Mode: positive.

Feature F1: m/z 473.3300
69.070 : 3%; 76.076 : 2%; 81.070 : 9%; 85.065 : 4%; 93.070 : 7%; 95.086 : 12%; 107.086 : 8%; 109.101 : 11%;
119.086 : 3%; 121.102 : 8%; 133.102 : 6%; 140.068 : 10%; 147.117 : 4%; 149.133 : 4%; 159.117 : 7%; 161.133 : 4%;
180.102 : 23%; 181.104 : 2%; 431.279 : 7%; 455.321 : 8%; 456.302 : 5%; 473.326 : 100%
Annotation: Ion formula probably C29H45O5+. A better scan would help confirm this. (p = 0.51). tR 4.0 min.
Peak formulas, by exact mass: 69.070 C5H9+; 81.070 C6H9+; 85.065 C5H9O+; 93.070 C7H9+; 95.086 C7H11+; 107.086 C8H11+; 109.101 C8H13+; 119.086 C9H11+; 121.102 C9H13+; 133.102 C10H13+; 147.117 C11H15+; 149.133 C11H17+; 159.117 C12H15+; 161.133 C12H17+; 431.279 C26H39O5+ (loss of C3H6); 473.326 C29H45O5+ precursor

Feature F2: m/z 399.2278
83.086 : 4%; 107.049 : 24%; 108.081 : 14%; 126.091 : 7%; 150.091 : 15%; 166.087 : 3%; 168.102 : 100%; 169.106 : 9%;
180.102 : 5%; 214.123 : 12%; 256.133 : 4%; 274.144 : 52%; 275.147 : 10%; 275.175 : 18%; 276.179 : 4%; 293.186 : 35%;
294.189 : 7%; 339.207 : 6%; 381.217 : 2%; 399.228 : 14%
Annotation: Likely formula C23H30N2O4 ([M+H]+, ion C23H31N2O4+). (p = 0.84). tR 4.0 min.
Peak formulas, by exact mass: 83.086 C6H11+; 107.049 C7H7O+; 108.081 C7H10N+; 126.091 C7H12NO+; 150.091 C9H12NO+; 168.102 C9H14NO2+; 180.102 C10H14NO2+; 214.123 C14H16NO+; 274.144 C16H20NO3+; 275.175 C16H23N2O2+; 293.186 C16H25N2O3+; 339.207 C21H27N2O2+ (loss of C2H4O2); 399.228 C23H31N2O4+ precursor

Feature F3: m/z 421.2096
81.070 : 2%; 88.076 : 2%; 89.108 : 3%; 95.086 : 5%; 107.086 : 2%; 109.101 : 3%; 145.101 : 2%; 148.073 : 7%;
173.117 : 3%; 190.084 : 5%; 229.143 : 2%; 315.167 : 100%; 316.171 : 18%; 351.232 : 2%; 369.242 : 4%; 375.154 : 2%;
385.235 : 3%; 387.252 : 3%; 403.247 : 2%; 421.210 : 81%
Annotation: Likely formula C23H30N2O4 ([M+Na]+, ion C23H30N2NaO4+). (p = 0.73). tR 4.0 min.
Peak formulas, by exact mass: 95.086 C7H11+; 148.073 C7H11NNaO+; 190.084 C9H13NNaO2+; 315.167 C16H24N2NaO3+; 421.210 C23H30N2NaO4+ precursor

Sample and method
Organism or sample type: Rattus norvegicus
Instrument: Q Exactive
Study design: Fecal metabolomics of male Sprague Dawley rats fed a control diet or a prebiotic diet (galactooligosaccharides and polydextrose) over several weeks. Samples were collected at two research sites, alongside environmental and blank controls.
Sample metadata: material: feces
Dataset: ONR RatStudy
Tags: Sleep Deprivation
Accession: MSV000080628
